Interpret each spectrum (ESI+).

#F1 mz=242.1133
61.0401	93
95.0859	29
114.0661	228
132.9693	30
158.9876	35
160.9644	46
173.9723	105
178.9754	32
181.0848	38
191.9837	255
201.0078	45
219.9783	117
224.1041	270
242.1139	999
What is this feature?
Fragments with one fitting formula: 114.0661 C4H8N3O+. Formula: undetermined. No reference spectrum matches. tR 0.1 min.

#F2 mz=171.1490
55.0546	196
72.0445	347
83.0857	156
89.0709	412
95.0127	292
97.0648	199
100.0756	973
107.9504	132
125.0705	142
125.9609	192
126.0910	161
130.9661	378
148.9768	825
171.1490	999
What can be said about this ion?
C9H19N2O+; most likely C9H18N2O as [M+H]+. No structure assigned. A better scan would help confirm this. tR 0.0 min.
Fragment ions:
55.0546 = C4H7+
72.0445 = C3H6NO+
83.0857 = C6H11+
89.0709 = C3H9N2O+
97.0648 = C6H9O+
100.0756 = C5H10NO+
126.0910 = C7H12NO+
171.1490 = C9H19N2O+ precursor

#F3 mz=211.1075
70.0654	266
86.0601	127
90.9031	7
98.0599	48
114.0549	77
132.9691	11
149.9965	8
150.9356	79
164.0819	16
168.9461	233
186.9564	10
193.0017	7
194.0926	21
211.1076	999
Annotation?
[M+H]+ of C10H14N2O3; a weak lead is Cyclic-Pro-hyp, O=C1C2CC(O)CN2C(=O)C2CCCN12 or something close to it. Likely class: Carboxylic acids and derivatives. A better scan would help confirm this. tR 0.1 min.
Fragment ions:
70.0654 = C4H8N+
86.0601 = C4H8NO+
98.0599 = C5H8NO+
114.0549 = C5H8NO2+
211.1076 = C10H15N2O3+ precursor
Structure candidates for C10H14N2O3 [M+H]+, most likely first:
Cyclic-Pro-hyp, O=C1C2CC(O)CN2C(=O)C2CCCN12 (0.52)
none of these (0.48)

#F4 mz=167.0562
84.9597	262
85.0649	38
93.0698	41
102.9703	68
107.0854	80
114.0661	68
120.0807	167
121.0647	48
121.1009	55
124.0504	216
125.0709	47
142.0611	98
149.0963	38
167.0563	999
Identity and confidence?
C6H7N4O2+; most likely C6H6N4O2 as [M+H]+. No structure assigned. tR 0.1 min.

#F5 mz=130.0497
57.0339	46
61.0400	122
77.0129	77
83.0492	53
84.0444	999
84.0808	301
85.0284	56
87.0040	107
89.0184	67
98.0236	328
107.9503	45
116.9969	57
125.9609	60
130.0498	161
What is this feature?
C5H8NO3+; most likely C5H7NO3 as [M+H]+. No structure assigned. tR 0.0 min.
Fragment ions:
57.0339 = C3H5O+
84.0444 = C4H6NO+
85.0284 = C4H5O2+
98.0236 = C4H4NO2+
130.0498 = C5H8NO3+ precursor

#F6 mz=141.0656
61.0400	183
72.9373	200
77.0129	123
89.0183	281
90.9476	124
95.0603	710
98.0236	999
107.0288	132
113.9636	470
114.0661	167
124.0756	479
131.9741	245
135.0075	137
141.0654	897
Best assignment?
C6H9N2O2+; most likely C6H8N2O2 as [M+H]+. No structure assigned. tR 0.1 min.

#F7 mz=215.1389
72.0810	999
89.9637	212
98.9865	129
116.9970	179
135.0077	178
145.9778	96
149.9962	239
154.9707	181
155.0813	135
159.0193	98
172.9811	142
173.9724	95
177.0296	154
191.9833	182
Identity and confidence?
Ion formula probably C10H19N2O3+. A better scan would help confirm this. Some main peaks are unassigned, so the spectrum may be mixed. tR 0.2 min.

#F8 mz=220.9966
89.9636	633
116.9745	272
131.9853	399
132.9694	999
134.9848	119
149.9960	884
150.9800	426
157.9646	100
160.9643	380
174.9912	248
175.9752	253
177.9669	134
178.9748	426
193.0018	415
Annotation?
Likely inorganic or metal-containing ion. tR 0.1 min.

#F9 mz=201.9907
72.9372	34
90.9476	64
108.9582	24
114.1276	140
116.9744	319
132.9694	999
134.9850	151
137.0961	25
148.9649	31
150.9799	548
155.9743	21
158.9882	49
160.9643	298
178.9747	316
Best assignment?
Likely inorganic or metal-containing ion. tR 0.1 min.

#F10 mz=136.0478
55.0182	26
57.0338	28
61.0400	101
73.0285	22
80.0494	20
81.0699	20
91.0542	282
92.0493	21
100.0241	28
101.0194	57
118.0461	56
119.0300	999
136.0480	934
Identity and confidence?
Ion formula probably C4H7N3NaO+. Possibly formed in the source. tR 0.2 min.

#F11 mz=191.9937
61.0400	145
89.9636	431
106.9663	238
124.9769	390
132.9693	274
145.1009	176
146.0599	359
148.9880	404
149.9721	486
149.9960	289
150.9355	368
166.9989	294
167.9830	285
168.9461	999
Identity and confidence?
Likely inorganic or metal-containing ion. tR 0.1 min.

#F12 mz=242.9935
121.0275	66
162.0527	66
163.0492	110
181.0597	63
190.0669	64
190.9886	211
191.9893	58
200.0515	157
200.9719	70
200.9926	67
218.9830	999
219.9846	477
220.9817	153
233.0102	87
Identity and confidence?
Likely inorganic or metal-containing ion. A better scan would help confirm this. tR 0.2 min.

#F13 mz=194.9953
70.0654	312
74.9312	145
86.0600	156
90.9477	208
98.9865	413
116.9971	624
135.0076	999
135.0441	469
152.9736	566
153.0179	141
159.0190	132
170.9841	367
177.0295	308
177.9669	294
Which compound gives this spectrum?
Likely calcium adduct ion: CaC2H8N4O2Cl+. tR 0.1 min.

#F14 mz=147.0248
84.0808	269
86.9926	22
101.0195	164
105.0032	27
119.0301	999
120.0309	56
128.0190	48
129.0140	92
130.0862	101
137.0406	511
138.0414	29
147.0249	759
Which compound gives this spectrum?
Likely magnesium adduct ion: MgC2H7N2O4+. tR 0.2 min.

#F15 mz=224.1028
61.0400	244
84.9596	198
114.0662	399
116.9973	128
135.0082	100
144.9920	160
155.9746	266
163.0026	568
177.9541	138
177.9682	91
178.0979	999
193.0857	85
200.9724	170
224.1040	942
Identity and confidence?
Ion formula probably C10H14N3O3+. This ion alone may not settle the call. tR 0.1 min.
Fragment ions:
114.0662 = C4H8N3O+
178.0979 = C9H12N3O+
224.1040 = C10H14N3O3+ precursor

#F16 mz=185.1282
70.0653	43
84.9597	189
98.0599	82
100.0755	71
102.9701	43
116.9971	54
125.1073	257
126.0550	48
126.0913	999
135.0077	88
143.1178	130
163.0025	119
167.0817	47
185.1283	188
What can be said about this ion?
C9H17N2O2+; most likely C9H16N2O2 as [M+H]+. No structure assigned. tR 0.1 min.
Fragment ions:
70.0653 = C4H8N+
98.0599 = C5H8NO+
100.0755 = C5H10NO+
125.1073 = C7H13N2+
126.0550 = C6H8NO2+
126.0913 = C7H12NO+
143.1178 = C7H15N2O+
185.1283 = C9H17N2O2+ precursor
Structure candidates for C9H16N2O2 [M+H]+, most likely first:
N-[3-(2-oxopyrrolidin-1-yl)propyl]acetamide, CC(=O)NCCCN1CCCC1=O (0.46)
none of these (0.54)

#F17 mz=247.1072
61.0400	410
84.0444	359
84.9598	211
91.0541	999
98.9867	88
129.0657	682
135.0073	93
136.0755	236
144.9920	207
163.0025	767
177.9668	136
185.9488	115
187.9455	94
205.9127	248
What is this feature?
[M+H]+ of C13H14N2O3; probably Antineoplaston A10, O=C1CCC(NC(=O)Cc2ccccc2)C(=O)N1 or a near isomer. tR 0.1 min.
Fragment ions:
84.0444 = C4H6NO+
91.0541 = C7H7+
129.0657 = C5H9N2O2+
136.0755 = C8H10NO+
Structure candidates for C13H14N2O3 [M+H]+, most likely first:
Antineoplaston A10, O=C1CCC(NC(=O)Cc2ccccc2)C(=O)N1 (0.41)
O=C1CCC(NC(=O)C2=CC=CCC=C2)C(=O)N1 (0.04)
none of these (0.55)

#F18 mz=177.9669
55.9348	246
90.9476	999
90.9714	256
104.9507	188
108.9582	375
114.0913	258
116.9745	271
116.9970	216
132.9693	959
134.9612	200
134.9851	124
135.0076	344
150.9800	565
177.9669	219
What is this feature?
Likely inorganic or metal-containing ion. tR 0.2 min.

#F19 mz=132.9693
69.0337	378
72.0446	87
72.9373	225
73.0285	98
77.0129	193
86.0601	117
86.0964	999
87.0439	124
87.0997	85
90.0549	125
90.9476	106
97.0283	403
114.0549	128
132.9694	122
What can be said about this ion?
Formula: undetermined. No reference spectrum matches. tR 0.1 min.

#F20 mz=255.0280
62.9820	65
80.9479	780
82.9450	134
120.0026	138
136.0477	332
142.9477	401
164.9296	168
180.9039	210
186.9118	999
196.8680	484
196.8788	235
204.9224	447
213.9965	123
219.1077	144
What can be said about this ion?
Likely inorganic or metal-containing ion. tR 0.2 min.

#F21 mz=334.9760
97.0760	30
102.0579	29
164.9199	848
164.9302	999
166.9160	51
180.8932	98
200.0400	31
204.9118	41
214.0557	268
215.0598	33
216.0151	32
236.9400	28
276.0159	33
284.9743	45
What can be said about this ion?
Likely inorganic or metal-containing ion. tR 0.2 min.

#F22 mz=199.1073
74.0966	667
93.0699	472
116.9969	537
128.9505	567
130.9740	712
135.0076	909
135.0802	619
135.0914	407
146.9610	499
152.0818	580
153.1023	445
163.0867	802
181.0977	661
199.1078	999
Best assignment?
Ion formula C9H15N2O3+; adduct and structure open. A better scan would help confirm this. tR 0.1 min.

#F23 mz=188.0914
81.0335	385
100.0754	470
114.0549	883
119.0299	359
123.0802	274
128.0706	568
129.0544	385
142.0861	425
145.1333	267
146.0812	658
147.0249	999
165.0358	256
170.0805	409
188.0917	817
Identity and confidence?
C8H14NO4+; most likely C8H13NO4 as [M+H]+. No structure assigned. tR 0.1 min.
Fragment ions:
81.0335 = C5H5O+
100.0754 = C5H10NO+
114.0549 = C5H8NO2+
128.0706 = C6H10NO2+
129.0544 = C6H9O3+
142.0861 = C7H12NO2+
146.0812 = C6H12NO3+
170.0805 = C8H12NO3+
188.0917 = C8H14NO4+ precursor

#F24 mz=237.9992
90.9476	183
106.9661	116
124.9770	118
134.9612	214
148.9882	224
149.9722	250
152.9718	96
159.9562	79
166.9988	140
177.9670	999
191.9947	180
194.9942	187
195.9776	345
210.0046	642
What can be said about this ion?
Likely inorganic or metal-containing ion. tR 0.1 min.

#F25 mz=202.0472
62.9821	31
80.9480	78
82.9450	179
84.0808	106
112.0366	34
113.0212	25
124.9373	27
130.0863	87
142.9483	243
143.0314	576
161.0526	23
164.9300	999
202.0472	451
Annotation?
Ion formula C9H9NNaO3+; adduct and structure open. This ion alone may not settle the call. Some main peaks are unassigned, so the spectrum may be mixed. tR 0.2 min.

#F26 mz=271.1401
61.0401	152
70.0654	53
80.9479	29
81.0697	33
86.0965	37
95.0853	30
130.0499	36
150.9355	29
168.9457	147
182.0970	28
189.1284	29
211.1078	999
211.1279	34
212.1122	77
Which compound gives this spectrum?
Fragments with one fitting formula: 70.0654 C4H8N+. Tentative formulas, best first: C11H19N4O4+, score 0.16. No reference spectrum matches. tR 0.2 min.

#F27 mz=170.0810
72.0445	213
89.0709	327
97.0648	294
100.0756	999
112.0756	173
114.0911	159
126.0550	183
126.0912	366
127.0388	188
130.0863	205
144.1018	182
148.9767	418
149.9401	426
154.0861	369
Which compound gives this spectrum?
Ion formula probably C8H12NO3+. A better scan would help confirm this. tR 0.2 min.
Fragment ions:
72.0445 = C3H6NO+
97.0648 = C6H9O+
100.0756 = C5H10NO+
112.0756 = C6H10NO+
114.0911 = C6H12NO+
126.0550 = C6H8NO2+
126.0912 = C7H12NO+
127.0388 = C6H7O3+

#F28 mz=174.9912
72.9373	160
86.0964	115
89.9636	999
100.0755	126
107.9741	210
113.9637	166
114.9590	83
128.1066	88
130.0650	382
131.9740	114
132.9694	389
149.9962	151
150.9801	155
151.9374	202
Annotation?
Likely inorganic or metal-containing ion. tR 0.1 min.

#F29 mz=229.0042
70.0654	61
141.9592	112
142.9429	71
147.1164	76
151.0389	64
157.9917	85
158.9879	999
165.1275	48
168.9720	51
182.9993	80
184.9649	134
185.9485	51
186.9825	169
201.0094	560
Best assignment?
Losses from the precursor: CO to 201.0094. Formula: undetermined. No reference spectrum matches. tR 0.1 min.

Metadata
Sample origin: Homo sapiens
Mass spectrometer: Q Exactive
Study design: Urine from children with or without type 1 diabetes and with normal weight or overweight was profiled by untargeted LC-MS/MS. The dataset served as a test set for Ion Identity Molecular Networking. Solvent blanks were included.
Method: C18 RP-UHPLC, positive mode, Q Exactive
Material: urine
Clinical group: type 1 diabetes, overweight
Study: IIN - Seed Urine Data
